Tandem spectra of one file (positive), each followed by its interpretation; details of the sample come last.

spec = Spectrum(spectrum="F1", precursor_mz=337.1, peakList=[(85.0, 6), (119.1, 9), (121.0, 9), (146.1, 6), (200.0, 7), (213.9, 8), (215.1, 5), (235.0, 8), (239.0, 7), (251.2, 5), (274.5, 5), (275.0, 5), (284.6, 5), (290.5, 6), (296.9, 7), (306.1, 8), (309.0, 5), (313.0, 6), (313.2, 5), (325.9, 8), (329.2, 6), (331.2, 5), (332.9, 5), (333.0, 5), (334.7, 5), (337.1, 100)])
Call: Ion formula C18H18NaO5+; adduct and structure open. Another ion of the same compound would help confirm this. RT 161 s.

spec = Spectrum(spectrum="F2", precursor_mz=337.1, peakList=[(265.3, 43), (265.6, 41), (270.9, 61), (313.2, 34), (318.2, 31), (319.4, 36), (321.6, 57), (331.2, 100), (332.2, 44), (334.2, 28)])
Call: Ion formula C18H18NaO5+; adduct and structure open. Another ion of the same compound would help confirm this. RT 109 s.

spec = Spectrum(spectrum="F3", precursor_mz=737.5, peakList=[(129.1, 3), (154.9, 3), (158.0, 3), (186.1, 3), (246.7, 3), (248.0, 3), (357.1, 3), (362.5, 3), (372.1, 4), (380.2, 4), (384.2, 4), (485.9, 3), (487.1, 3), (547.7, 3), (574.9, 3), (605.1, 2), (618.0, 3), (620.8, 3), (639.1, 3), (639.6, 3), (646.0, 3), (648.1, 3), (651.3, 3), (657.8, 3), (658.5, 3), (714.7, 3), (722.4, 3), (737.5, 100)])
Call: Ion formula probably C36H74NaO13+. Another ion of the same compound would help confirm this. RT 325 s.

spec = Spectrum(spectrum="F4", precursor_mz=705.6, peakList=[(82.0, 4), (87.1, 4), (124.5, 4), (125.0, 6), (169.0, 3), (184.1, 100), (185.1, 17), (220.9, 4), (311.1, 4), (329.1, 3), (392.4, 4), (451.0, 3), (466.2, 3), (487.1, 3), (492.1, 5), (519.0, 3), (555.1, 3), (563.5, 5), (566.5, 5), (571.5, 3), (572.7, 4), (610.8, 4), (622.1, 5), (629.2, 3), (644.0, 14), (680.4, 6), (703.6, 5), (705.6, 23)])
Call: Ion C39H82N2O6P+, likely [M+H]+ of C39H81N2O6P; structure open. This scan alone may not settle the call. Confidence 0.72. RT 322 s.

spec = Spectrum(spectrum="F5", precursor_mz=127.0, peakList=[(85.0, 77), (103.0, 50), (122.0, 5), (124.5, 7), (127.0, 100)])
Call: Likely inorganic or metal-containing ion. This scan alone may not settle the call. Confidence 0.58. RT 95 s.

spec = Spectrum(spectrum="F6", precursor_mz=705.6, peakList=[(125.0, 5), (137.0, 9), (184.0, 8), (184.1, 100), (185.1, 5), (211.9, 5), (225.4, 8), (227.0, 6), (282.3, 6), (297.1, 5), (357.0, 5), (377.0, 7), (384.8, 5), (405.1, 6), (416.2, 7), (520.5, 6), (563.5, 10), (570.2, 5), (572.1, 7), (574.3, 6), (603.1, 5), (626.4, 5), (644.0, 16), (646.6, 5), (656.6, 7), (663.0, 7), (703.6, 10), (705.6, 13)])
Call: A weak lead: SM 34:0;O2, C39H81N2O6P, [M+H]+. This scan alone may not settle the call. Confidence 0.66. RT 307 s.

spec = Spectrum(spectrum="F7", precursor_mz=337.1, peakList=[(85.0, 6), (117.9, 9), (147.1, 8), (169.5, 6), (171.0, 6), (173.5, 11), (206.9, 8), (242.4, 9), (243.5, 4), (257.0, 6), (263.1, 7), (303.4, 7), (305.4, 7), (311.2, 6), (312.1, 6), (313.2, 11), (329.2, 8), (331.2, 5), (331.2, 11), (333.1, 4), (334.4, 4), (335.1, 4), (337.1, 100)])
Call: Ion formula probably C18H18NaO5+. Another ion of the same compound would help confirm this. RT 81 s.

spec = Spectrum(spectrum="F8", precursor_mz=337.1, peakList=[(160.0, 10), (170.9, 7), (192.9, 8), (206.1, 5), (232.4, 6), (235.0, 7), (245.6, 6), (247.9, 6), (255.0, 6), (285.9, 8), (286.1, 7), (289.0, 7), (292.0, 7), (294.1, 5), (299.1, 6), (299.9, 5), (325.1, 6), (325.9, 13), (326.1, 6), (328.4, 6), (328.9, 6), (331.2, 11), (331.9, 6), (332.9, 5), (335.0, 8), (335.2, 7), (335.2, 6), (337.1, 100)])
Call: Ion formula probably C18H18NaO5+. Another ion of the same compound would help confirm this. RT 172 s.

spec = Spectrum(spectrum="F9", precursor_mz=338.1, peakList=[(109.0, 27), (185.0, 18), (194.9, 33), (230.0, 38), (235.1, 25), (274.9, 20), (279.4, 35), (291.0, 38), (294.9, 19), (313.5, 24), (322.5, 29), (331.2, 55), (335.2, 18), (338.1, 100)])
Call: Ion formula probably C16H17N3NaO4+. Another ion of the same compound would help confirm this. RT 55 s.

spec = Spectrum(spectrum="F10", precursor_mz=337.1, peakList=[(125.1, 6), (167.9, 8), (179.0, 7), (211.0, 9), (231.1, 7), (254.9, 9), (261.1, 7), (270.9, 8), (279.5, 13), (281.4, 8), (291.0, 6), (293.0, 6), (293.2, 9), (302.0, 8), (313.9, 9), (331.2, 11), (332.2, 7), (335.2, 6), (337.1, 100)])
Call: Ion formula C18H18NaO5+; adduct and structure open. Another ion of the same compound would help confirm this. RT 34 s.

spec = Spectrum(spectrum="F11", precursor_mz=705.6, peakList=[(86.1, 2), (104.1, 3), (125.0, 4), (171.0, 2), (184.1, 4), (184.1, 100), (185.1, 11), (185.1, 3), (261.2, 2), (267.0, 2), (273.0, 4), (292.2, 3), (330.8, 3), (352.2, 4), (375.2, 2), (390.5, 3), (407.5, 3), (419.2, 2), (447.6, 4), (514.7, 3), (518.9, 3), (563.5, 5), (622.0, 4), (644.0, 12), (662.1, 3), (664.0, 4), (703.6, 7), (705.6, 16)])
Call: Ion formula probably C39H82N2O6P+. This scan alone may not settle the call. Confidence 0.84. RT 323 s.

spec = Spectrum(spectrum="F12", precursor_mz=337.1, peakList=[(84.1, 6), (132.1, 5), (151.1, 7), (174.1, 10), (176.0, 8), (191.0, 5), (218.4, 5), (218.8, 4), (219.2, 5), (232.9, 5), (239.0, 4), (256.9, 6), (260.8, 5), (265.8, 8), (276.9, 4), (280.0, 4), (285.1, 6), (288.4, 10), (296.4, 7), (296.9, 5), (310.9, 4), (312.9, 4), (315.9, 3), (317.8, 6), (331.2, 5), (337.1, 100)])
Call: Ion formula C18H18NaO5+; adduct and structure open. Another ion of the same compound would help confirm this. RT 148 s.

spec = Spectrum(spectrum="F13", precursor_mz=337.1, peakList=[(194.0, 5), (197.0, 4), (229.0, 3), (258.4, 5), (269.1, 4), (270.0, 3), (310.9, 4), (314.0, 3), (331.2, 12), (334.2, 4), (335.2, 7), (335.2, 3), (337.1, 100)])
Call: Ion formula C18H18NaO5+; adduct and structure open. Another ion of the same compound would help confirm this. RT 65 s.

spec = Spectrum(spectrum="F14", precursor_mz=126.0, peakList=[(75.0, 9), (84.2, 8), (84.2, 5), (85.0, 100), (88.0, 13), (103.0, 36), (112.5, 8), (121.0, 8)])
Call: Likely inorganic or metal-containing ion. This scan alone may not settle the call. Confidence 0.52. RT 135 s.

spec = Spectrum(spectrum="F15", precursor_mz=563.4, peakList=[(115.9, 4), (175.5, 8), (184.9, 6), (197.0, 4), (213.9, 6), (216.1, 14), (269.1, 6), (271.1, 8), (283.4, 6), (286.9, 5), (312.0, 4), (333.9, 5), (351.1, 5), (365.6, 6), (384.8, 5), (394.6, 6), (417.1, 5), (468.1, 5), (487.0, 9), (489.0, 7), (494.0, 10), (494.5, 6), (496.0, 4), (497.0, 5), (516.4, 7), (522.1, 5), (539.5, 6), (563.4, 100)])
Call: Ion formula C27H56NaO10+; adduct and structure open. Another ion of the same compound would help confirm this. RT 272 s.

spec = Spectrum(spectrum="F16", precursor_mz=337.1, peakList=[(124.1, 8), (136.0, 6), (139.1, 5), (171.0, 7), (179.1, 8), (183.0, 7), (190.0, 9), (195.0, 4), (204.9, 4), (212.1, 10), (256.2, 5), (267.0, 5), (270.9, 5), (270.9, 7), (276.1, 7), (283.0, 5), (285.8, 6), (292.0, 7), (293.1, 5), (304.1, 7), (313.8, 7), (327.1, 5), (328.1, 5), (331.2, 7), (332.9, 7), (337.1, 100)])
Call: Ion formula probably C18H18NaO5+. Another ion of the same compound would help confirm this. RT 244 s.

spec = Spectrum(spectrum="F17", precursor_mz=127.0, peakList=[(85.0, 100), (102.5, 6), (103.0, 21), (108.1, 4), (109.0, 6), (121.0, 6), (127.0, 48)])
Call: Likely inorganic or metal-containing ion. This scan alone may not settle the call. Confidence 0.65. RT 93 s.

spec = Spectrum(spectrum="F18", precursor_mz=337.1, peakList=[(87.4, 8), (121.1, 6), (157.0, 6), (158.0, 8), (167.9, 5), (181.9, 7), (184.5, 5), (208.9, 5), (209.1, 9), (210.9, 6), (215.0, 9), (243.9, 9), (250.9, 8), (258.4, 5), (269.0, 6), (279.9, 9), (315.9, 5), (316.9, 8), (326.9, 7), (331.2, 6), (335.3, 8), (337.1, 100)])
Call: Ion formula C18H18NaO5+; adduct and structure open. Another ion of the same compound would help confirm this. RT 62 s.

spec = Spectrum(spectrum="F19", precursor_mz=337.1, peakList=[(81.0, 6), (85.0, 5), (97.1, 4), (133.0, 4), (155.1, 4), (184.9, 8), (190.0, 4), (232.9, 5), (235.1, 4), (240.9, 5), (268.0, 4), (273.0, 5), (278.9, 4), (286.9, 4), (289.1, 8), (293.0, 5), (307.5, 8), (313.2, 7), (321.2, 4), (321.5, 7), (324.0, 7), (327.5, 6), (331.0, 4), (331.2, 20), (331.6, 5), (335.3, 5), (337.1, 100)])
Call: Ion formula C18H18NaO5+; adduct and structure open. Another ion of the same compound would help confirm this. RT 283 s.

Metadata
Instrument: impact
Method: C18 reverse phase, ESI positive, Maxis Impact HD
Run type: blank
Data set: Malawi Legume Study
